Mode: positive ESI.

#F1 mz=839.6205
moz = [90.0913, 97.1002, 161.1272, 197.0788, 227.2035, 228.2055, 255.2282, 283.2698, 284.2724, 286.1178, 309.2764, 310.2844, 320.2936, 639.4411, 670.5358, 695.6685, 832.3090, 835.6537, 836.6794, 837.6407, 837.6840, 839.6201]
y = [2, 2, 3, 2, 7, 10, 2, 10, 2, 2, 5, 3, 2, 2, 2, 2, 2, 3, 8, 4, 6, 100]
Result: Low-mass fragments fit 161.1272 C7H17N2O2+, 97.1002 C7H13+, 90.0913 C4H12NO+. RT = 9.4 min

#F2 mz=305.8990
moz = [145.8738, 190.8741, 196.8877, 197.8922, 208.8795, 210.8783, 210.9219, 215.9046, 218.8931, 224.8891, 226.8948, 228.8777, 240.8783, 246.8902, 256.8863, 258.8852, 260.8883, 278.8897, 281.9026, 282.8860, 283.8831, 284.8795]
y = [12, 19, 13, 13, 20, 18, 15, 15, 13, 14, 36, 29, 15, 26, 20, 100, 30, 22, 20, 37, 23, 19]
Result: Reads as inorganic or metal-containing ion. RT = 10.2 min

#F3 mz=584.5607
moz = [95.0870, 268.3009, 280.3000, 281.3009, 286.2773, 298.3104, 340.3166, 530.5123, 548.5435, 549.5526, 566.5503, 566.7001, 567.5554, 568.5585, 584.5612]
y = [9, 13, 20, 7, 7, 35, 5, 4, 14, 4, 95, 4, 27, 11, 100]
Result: Composition C36H74NO4+; not identified further. This scan alone may not settle the call. RT = 9.5 min

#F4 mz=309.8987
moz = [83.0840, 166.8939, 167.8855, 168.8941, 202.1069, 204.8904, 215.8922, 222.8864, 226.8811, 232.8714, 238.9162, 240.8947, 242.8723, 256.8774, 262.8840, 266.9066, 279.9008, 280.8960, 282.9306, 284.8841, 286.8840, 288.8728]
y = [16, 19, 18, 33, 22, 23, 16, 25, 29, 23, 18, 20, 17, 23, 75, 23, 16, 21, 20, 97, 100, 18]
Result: Reads as inorganic or metal-containing ion. RT = 10.2 min

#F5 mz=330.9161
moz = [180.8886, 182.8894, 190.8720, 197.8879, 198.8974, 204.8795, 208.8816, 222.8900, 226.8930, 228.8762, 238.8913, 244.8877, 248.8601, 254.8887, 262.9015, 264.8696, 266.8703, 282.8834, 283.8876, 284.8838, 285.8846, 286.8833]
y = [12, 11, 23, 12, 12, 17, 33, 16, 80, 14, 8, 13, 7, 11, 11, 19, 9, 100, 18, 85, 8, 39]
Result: Reads as inorganic or metal-containing ion. RT = 10.2 min

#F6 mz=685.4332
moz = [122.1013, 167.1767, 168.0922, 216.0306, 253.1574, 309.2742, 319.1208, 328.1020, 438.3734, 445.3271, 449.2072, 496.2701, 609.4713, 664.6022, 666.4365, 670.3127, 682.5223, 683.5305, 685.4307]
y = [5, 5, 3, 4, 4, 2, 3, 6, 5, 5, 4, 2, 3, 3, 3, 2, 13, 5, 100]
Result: Composition C42H63NaO4P+; not identified further. This ion alone may not settle the call. RT = 9.7 min

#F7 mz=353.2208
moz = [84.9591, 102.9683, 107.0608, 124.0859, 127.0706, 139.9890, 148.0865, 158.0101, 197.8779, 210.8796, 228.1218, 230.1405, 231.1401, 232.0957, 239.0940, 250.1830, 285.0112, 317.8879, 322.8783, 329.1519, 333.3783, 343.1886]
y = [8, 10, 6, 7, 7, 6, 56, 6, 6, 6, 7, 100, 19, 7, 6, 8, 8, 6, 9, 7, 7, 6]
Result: Low-mass fragments fit 148.0865 C8H10N3+, 124.0859 C6H10N3+. RT = 10.1 min

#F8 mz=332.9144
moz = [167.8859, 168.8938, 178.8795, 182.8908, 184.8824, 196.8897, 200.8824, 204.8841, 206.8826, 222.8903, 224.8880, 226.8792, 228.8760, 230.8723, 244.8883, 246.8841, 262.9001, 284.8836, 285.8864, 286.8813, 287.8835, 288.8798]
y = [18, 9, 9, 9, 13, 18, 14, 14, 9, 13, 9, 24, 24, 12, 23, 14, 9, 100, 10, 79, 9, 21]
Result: Reads as inorganic or metal-containing ion. RT = 10.2 min

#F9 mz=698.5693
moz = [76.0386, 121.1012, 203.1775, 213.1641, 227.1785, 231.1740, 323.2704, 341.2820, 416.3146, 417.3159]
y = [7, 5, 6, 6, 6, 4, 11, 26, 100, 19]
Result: Tentatively CCCCCCCCC=CCCCCCCCC(=O)OC1CCC2(C)C(CCC3C2CCC2(C)C(C(C)CCC(=O)NCC(=O)O)CCC32)C1 or a related isomer (C44H75NO5, [M+H]+). Likely class: Steroids and steroid derivatives. RT = 9.9 min.
Chance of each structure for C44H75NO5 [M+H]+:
  CCCCCCCCC=CCCCCCCCC(=O)OC1CCC2(C)C(CCC3C2CCC2(C)C(C(C)CCC(=O)NCC(=O)O)CCC32)C1 (0.62)
  none of these (0.38)
Peak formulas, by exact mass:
  416.3146 C26H42NO3+
  341.2820 C24H37O+
  231.1740 C16H23O+
  227.1785 C17H23+
  203.1775 C15H23+
  121.1012 C9H13+
  76.0386 C2H6NO2+

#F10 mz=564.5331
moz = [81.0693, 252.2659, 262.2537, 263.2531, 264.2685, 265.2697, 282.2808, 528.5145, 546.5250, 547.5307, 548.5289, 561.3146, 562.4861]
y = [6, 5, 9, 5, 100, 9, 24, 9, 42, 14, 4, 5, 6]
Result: Best ion formula, uncertain: C36H70NO3+. This scan alone may not settle the call. RT = 9.5 min

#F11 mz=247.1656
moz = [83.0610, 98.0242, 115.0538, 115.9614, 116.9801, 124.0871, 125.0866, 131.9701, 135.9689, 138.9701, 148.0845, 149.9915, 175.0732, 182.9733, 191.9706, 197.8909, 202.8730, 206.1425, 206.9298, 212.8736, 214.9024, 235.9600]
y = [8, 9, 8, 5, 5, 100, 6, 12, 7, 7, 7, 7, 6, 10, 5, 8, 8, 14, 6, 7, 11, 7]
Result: Composition C12H19N6+; not identified further. This scan alone may not settle the call. RT = 10.1 min.
Peak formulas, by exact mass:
  124.0871 C6H10N3+
  83.0610 C4H7N2+

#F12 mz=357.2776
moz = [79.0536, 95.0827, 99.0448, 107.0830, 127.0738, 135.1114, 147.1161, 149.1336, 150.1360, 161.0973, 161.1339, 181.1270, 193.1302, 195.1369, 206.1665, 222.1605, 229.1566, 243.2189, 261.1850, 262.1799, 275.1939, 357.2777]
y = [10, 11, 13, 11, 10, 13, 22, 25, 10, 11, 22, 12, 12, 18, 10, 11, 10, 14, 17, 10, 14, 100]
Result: Best ion formula, uncertain: C24H37O2+. This scan alone may not settle the call. RT = 9.7 min

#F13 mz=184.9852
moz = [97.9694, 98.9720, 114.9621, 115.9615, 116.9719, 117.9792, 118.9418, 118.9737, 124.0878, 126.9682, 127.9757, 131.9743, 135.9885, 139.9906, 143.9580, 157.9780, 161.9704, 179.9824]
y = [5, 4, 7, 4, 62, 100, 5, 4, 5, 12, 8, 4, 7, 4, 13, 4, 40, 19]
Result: Reads as inorganic or metal-containing ion. RT = 10.2 min

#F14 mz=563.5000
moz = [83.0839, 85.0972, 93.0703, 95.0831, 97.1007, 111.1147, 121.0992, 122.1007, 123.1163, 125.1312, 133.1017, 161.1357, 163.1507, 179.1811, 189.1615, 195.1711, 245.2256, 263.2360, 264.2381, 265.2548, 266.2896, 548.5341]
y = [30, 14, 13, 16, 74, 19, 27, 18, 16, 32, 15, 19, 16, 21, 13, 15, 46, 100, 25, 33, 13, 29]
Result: Low-mass fragments fit 123.1163 C9H15+, 97.1007 C7H13+. RT = 9.7 min

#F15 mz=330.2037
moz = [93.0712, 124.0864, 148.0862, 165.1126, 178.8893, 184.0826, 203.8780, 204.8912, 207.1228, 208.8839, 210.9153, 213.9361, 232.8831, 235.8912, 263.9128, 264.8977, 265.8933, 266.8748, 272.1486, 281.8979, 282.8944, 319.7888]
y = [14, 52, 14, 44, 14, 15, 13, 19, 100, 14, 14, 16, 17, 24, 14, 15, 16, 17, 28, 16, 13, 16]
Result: Low-mass fragments fit 165.1126 C8H13N4+, 124.0864 C6H10N3+. RT = 10.1 min

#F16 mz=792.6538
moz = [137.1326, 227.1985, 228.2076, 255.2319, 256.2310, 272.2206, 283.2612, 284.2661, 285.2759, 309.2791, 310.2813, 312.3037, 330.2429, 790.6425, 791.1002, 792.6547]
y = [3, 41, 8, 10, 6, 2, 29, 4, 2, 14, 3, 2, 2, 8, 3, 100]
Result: Best ion formula, uncertain: C44H90NO10+. RT = 9.4 min.
Chance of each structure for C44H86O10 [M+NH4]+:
  CCCCCCCCCCCCCCCCCC(=O)OCCOCCOCCOCCOCCOCCOCCOC(=O)CCCCCCCCCCC (0.44)
  none of these (0.56)
Peak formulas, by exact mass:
  792.6547 C44H90NO10+ precursor
  283.2612 C18H35O2+
  272.2206 C15H30NO3+
  227.1985 C14H27O2+
  137.1326 C10H17+

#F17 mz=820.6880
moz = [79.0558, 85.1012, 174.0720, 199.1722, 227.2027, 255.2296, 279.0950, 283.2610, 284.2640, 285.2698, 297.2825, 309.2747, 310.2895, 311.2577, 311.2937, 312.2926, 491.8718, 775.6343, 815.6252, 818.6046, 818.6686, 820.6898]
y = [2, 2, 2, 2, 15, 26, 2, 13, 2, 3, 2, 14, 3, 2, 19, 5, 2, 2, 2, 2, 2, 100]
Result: Low-mass fragments fit 85.1012 C6H13+. RT = 9.9 min

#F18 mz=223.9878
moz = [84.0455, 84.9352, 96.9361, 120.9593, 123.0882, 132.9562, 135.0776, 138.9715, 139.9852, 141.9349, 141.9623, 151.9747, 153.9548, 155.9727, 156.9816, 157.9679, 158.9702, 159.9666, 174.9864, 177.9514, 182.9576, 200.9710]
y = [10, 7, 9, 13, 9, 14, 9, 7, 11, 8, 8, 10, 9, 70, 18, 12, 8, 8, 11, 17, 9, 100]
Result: Reads as inorganic or metal-containing ion. RT = 10.1 min

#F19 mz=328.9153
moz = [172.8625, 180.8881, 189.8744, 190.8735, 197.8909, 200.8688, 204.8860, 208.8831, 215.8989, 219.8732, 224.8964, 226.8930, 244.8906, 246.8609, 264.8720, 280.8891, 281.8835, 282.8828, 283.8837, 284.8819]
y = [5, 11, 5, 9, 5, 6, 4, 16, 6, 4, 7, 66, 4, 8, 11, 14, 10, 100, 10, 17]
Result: Reads as inorganic or metal-containing ion. RT = 10.2 min

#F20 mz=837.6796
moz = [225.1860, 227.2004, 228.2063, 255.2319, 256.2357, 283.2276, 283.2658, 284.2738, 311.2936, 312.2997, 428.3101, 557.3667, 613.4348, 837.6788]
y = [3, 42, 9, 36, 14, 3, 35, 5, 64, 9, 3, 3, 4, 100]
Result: Best ion formula, uncertain: C48H94NaO9+. This ion alone may not settle the call. RT = 9.8 min.
Peak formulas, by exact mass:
  837.6788 C48H94NaO9+ precursor
  311.2936 C20H39O2+
  227.2004 C14H27O2+

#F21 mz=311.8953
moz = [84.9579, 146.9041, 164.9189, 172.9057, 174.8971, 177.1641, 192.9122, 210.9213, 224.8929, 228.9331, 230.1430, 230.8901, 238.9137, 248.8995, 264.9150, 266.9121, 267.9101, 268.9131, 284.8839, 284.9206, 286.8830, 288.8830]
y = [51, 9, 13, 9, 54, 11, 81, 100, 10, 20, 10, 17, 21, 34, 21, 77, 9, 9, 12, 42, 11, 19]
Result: Reads as inorganic or metal-containing ion. RT = 10.2 min

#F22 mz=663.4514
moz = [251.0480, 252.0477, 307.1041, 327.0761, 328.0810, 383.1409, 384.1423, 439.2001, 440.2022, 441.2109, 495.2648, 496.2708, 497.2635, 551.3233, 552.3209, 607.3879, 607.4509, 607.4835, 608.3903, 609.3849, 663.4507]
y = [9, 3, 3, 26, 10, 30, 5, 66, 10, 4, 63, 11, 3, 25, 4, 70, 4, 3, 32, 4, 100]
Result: Likely Tris(2,4-di-tert-butylphenyl)phosphate, CC(C)(C)c1ccc(OP(=O)(Oc2ccc(C(C)(C)C)cc2C(C)(C)C)Oc2ccc(C(C)(C)C)cc2C(C)(C)C)c(C(C)(C)C)c1 (C42H63O4P, [M+H]+). Likely class: Organic phosphoric acids and derivatives. RT = 9.7 min.
Chance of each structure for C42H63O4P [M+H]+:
  Tris(2,4-di-tert-butylphenyl)phosphate, CC(C)(C)c1ccc(OP(=O)(Oc2ccc(C(C)(C)C)cc2C(C)(C)C)Oc2ccc(C(C)(C)C)cc2C(C)(C)C)c(C(C)(C)C)c1 (0.81)
  none of these (0.19)
Peak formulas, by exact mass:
  663.4507 C42H64O4P+ precursor
  607.3879 C38H56O4P+
  495.2648 C30H40O4P+
  439.2001 C26H32O4P+
  327.0761 C18H16O4P+

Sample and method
Organism: Homo sapiens
Acquired on: maXis
Study design: Human fecal swab extracts from a citizen-science cohort were profiled by untargeted LC-MS/MS to explore the stool metabolome. Samples were chosen to contrast antibiotic use history and the number of different plants eaten per week. Swab and solvent blanks were run alongside the samples.
Material: feces (swab extract)
Extract: 90% ethanol
Dataset: AMG 500 09202016
Tags: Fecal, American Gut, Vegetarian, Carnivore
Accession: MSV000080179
